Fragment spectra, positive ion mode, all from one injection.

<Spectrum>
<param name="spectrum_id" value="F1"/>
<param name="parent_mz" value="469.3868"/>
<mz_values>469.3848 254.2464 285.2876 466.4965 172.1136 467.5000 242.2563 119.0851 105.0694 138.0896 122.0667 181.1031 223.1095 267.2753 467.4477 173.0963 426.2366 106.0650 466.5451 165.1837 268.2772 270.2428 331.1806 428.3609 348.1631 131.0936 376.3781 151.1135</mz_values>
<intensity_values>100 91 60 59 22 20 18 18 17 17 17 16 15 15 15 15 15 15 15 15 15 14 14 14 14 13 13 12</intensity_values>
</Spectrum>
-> Small ions: 119.0851 C9H11+, 106.0650 C7H8N+, 105.0694 C8H9+. RT 10.3 min.

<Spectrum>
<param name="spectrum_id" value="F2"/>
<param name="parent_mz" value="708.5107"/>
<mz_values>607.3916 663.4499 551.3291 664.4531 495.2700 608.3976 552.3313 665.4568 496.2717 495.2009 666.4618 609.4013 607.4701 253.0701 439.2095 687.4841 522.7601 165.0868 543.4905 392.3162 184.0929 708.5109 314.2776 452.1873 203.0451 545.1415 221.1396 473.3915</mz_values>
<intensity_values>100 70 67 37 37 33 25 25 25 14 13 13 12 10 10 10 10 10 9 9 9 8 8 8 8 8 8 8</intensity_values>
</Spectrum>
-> Precursor loses C3H6 to 666.4618, C2H7N to 663.4499. RT 11.4 min.

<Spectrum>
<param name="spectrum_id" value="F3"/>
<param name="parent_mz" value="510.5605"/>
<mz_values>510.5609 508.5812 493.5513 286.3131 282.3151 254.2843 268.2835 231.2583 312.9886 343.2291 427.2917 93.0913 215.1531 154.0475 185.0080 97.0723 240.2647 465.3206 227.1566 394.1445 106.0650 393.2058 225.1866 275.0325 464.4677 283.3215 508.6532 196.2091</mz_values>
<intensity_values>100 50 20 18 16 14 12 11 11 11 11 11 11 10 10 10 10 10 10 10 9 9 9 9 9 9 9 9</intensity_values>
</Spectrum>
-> Ion formula probably C34H72NO+. A better scan would help confirm this. RT 9.4 min.

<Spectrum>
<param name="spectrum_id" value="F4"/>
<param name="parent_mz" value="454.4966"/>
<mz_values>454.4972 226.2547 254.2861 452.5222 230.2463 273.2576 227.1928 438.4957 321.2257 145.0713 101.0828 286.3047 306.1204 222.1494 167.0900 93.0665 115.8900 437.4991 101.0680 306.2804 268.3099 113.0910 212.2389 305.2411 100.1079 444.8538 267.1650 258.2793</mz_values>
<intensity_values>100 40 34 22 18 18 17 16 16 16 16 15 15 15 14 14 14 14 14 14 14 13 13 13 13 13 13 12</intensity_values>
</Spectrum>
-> Ion formula probably C30H64NO+. A better scan would help confirm this. Much of the strong signal is not assigned to this ion. RT 11.6 min.

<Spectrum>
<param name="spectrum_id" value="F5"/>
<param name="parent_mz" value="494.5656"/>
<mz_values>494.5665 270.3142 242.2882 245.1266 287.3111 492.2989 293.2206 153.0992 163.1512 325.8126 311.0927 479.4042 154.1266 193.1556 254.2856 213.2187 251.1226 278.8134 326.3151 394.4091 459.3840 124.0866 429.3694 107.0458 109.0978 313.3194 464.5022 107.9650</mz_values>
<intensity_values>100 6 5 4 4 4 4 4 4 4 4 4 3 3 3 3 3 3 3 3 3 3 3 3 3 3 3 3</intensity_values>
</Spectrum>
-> Ion formula probably C34H72N+. RT 11.0 min.

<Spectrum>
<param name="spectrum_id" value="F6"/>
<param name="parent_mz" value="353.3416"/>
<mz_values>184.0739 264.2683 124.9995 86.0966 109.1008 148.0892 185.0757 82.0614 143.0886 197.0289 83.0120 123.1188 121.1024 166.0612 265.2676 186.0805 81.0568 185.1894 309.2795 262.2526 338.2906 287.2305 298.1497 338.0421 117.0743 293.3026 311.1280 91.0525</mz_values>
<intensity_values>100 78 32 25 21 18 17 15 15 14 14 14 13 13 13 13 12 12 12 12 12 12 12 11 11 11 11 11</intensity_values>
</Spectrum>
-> Small ions: 109.1008 C8H13+, 86.0966 C5H12N+. RT 9.9 min.

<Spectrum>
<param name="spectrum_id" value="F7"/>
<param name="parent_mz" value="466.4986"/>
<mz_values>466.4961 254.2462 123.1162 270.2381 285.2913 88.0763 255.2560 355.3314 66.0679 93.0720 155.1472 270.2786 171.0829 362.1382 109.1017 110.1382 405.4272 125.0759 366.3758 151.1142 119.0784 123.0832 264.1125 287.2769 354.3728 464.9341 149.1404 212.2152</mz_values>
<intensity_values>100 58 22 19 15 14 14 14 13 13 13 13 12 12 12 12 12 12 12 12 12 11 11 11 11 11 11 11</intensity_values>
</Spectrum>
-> Ion formula probably C31H64NO+. RT 10.4 min.

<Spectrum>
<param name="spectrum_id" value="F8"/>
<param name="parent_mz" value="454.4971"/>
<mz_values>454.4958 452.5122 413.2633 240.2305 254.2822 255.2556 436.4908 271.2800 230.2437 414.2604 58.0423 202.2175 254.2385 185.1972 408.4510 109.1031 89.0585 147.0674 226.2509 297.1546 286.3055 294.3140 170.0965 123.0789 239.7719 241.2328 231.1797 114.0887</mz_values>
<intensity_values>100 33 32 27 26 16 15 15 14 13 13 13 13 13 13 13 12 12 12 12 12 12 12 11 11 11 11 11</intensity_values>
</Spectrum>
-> Ion formula probably C30H64NO+. A better scan would help confirm this. Much of the strong signal is not assigned to this ion. RT 10.0 min.

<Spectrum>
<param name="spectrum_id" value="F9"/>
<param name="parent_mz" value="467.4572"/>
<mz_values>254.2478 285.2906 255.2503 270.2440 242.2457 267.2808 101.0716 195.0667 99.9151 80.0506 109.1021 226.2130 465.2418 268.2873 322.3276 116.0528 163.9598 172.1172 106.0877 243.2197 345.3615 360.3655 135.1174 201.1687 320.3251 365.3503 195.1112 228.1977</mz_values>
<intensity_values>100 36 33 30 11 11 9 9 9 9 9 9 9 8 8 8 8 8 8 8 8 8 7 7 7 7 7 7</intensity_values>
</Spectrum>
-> Small ions: 135.1174 C10H15+, 109.1021 C8H13+, 101.0716 C4H9N2O+, 80.0506 C5H6N+. RT 10.4 min.

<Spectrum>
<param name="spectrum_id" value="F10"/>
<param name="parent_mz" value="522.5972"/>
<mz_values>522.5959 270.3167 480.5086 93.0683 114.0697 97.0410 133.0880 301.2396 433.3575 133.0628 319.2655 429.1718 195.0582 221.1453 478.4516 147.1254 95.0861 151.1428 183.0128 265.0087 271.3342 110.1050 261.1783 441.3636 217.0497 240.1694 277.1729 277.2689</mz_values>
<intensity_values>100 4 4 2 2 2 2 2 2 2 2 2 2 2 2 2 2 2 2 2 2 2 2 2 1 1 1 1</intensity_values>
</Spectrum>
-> Ion formula probably C36H76N+. RT 9.6 min.

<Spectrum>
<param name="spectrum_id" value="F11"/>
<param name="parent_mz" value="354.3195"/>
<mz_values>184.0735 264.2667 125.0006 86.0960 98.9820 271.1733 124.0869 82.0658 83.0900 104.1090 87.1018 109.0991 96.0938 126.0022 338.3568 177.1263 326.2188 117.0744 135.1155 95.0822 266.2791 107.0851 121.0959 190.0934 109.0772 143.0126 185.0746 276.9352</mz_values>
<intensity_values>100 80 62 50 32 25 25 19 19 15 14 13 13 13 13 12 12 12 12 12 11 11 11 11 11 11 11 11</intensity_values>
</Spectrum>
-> Small ions: 121.0959 C4H13N2O2+, 107.0851 C8H11+, 86.0960 C5H12N+, 82.0658 C5H8N+. RT 9.8 min.

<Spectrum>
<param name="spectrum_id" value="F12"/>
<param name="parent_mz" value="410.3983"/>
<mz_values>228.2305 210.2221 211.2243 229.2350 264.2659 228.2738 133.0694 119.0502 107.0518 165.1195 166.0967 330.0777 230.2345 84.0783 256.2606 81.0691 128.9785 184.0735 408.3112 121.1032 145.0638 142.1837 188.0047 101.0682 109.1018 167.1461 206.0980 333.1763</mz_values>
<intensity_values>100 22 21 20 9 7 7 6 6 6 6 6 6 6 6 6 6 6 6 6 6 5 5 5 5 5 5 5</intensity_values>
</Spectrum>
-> Ion formula probably C26H52NO2+. Class: Fatty Acyls. (p = 0.81). RT 10.6 min.
Peak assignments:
- 81.0691: C6H9+
- 109.1018: C8H13+
- 210.2221: C14H28N+
- 228.2305: C14H30NO+

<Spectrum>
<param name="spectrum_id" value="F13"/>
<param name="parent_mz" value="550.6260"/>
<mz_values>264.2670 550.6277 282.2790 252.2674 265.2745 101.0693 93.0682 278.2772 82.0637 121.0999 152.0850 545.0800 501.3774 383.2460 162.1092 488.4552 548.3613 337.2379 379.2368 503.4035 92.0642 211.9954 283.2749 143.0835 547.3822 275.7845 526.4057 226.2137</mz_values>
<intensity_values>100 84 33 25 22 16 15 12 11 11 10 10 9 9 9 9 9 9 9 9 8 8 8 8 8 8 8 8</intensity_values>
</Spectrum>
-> Ion formula probably C38H80N+. A better scan would help confirm this. RT 10.7 min.

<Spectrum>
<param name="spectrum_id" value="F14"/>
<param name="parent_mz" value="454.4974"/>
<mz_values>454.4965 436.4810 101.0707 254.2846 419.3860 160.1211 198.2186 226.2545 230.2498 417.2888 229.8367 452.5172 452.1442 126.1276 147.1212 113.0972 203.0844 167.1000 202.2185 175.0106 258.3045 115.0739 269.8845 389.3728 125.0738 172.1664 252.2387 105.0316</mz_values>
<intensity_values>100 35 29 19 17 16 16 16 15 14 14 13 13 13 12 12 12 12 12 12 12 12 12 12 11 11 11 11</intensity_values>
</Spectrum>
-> Ion formula probably C30H64NO+. A better scan would help confirm this. Much of the strong signal is not assigned to this ion. RT 10.5 min.

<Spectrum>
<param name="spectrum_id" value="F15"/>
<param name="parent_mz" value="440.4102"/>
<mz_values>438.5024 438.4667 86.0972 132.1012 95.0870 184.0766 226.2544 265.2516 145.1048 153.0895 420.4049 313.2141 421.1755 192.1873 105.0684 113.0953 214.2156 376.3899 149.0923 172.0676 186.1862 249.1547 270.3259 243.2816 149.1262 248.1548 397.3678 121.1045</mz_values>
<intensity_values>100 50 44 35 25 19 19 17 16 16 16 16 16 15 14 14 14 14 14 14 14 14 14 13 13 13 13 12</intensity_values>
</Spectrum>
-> Ion formula probably C27H54NO3+. Much of the strong signal is not assigned to this ion. RT 10.8 min.

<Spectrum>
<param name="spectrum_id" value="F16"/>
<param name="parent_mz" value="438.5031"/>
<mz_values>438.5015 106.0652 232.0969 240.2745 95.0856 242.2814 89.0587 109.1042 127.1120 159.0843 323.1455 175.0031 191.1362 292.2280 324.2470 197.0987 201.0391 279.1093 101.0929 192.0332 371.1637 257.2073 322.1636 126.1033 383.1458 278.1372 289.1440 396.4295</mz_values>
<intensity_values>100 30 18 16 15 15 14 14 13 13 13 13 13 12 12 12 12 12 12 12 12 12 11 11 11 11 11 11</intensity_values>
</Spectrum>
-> Ion formula probably C30H64N+. Much of the strong signal is not assigned to this ion. RT 11.6 min.

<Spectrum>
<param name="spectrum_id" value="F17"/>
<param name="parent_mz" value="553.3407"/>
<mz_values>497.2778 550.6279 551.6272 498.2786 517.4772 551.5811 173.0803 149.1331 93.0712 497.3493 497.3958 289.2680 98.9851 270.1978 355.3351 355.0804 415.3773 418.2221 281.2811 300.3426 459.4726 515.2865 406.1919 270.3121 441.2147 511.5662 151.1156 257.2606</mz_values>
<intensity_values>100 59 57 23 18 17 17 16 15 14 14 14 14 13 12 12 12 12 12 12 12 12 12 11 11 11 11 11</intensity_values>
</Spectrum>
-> Precursor loses C4H8 to 497.2778. Small ions: 149.1331 C11H17+. RT 10.9 min.

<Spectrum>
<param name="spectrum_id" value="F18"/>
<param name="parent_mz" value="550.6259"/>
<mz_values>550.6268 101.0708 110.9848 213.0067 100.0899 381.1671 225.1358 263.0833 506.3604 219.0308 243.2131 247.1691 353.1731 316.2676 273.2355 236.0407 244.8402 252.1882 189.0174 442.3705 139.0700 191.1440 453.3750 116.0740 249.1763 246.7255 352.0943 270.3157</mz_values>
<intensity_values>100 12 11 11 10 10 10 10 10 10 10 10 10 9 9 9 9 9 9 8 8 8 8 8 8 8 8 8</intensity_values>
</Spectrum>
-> Ion formula probably C38H80N+. A better scan would help confirm this. RT 11.9 min.

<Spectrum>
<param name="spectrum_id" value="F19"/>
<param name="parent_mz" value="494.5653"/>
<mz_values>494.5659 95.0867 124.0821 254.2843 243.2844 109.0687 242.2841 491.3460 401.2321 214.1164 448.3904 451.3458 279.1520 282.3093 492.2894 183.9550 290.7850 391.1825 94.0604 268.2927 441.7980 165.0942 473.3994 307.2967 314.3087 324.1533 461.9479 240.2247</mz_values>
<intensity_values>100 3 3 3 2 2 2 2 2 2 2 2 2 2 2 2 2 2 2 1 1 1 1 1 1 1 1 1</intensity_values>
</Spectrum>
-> Ion formula probably C34H72N+. RT 9.9 min.

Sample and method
MS platform: maXis
Sample metadata: run type: medium control
Dataset: Bicarbonate and Pseudomonas 3D
Accession: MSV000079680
